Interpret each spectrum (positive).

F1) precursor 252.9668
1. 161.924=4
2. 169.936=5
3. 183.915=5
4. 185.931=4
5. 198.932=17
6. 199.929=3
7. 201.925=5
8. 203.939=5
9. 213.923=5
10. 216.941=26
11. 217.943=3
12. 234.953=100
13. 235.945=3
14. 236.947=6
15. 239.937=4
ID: Likely inorganic or metal-containing ion. Confidence 0.80. Retention time: 0.2 min.

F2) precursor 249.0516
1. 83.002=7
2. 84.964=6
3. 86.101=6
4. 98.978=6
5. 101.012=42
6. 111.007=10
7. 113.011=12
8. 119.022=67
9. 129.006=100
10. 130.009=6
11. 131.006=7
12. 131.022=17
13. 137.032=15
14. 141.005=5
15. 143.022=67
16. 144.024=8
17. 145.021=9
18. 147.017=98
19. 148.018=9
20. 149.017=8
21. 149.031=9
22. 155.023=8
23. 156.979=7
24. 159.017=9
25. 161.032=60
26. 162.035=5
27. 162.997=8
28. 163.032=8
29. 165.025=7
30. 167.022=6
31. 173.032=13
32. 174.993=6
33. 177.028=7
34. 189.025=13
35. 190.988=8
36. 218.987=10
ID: Likely calcium adduct ion: CaC11H14N2Cl+. Confidence 0.58. Retention time: 0.3 min.

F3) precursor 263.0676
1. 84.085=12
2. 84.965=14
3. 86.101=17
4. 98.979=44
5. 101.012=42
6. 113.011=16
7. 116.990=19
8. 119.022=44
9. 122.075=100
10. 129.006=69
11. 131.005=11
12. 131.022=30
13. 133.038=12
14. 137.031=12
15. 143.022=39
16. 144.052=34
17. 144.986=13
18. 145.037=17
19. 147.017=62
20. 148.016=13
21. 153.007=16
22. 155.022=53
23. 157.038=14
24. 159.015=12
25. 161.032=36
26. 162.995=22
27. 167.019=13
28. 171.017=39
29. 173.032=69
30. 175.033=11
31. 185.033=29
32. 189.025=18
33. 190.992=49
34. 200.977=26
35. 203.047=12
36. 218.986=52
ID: Mass differences fit C2H4O2 to 203.047. Formula candidates: C12H11N2O5+ (score 0.33, explains 65%). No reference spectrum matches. Retention time: 0.4 min.

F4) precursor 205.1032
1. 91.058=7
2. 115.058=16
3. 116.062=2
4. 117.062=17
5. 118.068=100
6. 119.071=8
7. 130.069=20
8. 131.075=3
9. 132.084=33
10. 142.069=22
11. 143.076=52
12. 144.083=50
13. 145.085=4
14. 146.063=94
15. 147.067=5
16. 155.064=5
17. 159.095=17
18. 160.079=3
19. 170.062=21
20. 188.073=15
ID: Formula candidates: C8H17N2O2S+ (score 0.55, explains 75%). If right, neutral C8H16N2O2S, [M+H]+. Under C8H17N2O2S+: main product ions: 188.073 C8H14NO2S+, 159.095 C7H15N2S+, 155.064 C7H11N2S+, 146.063 C6H12NOS+, 142.069 C7H12NS+, 132.084 C6H14NS+, 130.069 C6H12NS+, 118.068 C5H12NS+, 115.058 C6H11S+, 91.058 C4H11S+. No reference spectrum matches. Retention time: 2.3 min.

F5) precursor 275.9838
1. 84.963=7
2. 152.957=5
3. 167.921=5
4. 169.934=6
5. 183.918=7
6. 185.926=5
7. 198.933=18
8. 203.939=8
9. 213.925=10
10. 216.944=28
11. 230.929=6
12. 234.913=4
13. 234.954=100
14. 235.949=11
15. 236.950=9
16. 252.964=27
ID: Likely inorganic or metal-containing ion. Confidence 0.80. Retention time: 0.2 min.

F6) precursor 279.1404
1. 70.070=9
2. 84.049=3
3. 84.085=5
4. 86.101=4
5. 91.059=24 C4H11S+ (loss of C7H12N2O4)
6. 107.054=2
7. 109.067=2
8. 110.074=6
9. 116.074=19
10. 118.068=3
11. 118.089=3
12. 119.053=16 C5H11OS+ (loss of C6H12N2O3)
13. 120.056=3
14. 120.085=11 C5H14NS+ (loss of C6H9NO4)
15. 129.104=4
16. 136.079=100 C5H14NOS+ (loss of C6H9NO3)
17. 137.081=5
18. 146.064=2
19. 147.116=3
20. 156.084=3
21. 166.091=2
ID: Tentative composition C11H23N2O4S+. The call may need more than this one scan. Confidence 0.57. Retention time: 2.5 min.

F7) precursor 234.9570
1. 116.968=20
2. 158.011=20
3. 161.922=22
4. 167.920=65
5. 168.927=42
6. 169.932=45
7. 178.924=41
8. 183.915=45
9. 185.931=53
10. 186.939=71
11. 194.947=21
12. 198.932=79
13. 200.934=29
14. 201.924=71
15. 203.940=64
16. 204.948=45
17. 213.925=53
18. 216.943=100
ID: Likely inorganic or metal-containing ion. Confidence 0.80. Retention time: 0.1 min.

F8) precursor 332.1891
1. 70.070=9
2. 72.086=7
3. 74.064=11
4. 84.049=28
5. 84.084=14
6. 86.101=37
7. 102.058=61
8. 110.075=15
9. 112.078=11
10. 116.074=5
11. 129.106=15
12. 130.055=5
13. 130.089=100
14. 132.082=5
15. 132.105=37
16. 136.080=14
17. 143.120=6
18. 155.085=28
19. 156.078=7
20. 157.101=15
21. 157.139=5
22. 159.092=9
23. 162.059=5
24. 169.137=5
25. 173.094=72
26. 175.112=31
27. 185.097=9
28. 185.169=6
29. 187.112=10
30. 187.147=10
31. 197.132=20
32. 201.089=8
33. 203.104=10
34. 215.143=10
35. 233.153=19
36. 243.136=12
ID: Tentative composition C19H26NO4+. A better scan would help confirm this. Some main peaks are unassigned, so the spectrum may be mixed. Retention time: 2.7 min.

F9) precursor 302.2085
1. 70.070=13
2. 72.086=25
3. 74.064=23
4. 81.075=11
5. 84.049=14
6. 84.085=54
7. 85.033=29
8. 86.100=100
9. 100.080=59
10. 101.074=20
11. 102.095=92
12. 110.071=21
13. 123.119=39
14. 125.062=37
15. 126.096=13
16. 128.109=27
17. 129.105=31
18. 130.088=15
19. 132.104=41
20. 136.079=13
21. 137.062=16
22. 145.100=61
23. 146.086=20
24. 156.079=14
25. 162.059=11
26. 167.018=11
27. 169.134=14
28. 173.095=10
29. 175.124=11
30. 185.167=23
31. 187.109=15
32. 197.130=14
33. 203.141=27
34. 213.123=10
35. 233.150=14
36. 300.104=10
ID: By mass alone: 132.104 C6H14NO2+, 130.088 C6H12NO2+, 128.109 C7H14NO+, 123.119 C9H15+. Formula: undetermined. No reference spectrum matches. Retention time: 2.6 min.

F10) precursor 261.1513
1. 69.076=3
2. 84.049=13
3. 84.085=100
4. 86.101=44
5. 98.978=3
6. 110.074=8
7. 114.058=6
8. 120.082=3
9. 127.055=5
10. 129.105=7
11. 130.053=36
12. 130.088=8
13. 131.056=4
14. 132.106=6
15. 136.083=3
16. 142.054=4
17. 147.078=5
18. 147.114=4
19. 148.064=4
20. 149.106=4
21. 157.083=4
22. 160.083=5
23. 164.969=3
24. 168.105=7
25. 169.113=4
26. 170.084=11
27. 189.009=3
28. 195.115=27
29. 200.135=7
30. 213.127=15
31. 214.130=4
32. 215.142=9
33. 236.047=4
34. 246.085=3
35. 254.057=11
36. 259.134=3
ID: By mass alone: 127.055 C10H7+. Formula: undetermined. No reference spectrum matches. Retention time: 0.7 min.

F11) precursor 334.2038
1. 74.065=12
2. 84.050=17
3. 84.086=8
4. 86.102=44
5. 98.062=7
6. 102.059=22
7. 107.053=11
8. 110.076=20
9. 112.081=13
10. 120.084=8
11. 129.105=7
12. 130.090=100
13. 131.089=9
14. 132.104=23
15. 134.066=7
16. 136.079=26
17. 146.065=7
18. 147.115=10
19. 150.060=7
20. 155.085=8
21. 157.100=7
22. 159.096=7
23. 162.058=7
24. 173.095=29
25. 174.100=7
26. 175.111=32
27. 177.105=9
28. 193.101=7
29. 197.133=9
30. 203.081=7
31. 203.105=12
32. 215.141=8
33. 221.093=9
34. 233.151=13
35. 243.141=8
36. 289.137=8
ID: Formula: undetermined. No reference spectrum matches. Retention time: 2.7 min.

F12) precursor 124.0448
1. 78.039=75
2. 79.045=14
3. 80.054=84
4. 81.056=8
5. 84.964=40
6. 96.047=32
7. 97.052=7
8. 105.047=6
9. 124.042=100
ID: Mass differences fit CO2 to 80.054, CH2O2 to 78.039. Formula: undetermined. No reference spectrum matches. Retention time: 0.4 min.

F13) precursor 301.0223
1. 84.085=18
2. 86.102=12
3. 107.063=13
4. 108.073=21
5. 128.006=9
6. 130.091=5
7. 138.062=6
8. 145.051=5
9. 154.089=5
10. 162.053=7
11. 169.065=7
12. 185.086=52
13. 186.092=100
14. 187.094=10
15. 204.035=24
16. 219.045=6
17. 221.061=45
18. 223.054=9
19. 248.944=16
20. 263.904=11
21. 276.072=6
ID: Formula candidates: C12H14ClN2OS2+ (score 0.17, explains 55%). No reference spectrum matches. Retention time: 1.8 min.

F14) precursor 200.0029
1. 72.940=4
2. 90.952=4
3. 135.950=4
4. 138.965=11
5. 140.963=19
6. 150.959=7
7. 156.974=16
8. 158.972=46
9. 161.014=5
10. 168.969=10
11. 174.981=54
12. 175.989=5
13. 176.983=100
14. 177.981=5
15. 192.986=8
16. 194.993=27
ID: Likely inorganic or metal-containing ion. Confidence 0.80. Retention time: 0.1 min.

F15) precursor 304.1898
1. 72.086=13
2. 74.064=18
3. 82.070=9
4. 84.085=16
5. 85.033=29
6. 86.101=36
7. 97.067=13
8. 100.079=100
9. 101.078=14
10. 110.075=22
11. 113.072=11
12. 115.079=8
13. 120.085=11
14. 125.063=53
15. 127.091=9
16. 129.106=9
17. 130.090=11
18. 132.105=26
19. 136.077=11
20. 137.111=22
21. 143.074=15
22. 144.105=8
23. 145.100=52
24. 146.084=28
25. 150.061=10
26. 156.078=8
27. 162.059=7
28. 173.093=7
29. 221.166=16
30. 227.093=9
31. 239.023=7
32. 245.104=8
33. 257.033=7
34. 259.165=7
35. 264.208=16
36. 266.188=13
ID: By mass alone: 113.072 C5H9N2O+, 97.067 C6H9O+. Formula: undetermined. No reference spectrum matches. Retention time: 2.7 min.

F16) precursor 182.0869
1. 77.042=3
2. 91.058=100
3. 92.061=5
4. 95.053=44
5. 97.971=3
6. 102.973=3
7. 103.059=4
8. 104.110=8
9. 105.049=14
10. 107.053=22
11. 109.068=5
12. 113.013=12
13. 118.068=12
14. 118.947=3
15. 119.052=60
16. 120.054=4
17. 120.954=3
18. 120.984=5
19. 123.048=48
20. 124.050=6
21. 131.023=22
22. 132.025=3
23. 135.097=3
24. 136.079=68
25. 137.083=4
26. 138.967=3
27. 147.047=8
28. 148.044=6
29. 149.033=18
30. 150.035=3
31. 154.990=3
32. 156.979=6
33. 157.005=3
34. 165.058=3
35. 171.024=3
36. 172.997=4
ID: Formula candidates: C6H16NO3S+ (score 0.38, explains 50%). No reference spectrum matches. Retention time: 0.4 min.

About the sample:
Sample origin: Mus musculus
Instrument: impact
Sample: extract: 50% methanol; material: feces; health: Chagas disease (infected); infection phase: post; treatment: Trypanosoma cruzi infection (CL+Luc); method: LC-MS C18 positive ESI, maXis Impact; latitude and longitude as deposited: 32.84 N, 117.26 W; time: day 64 post-infection
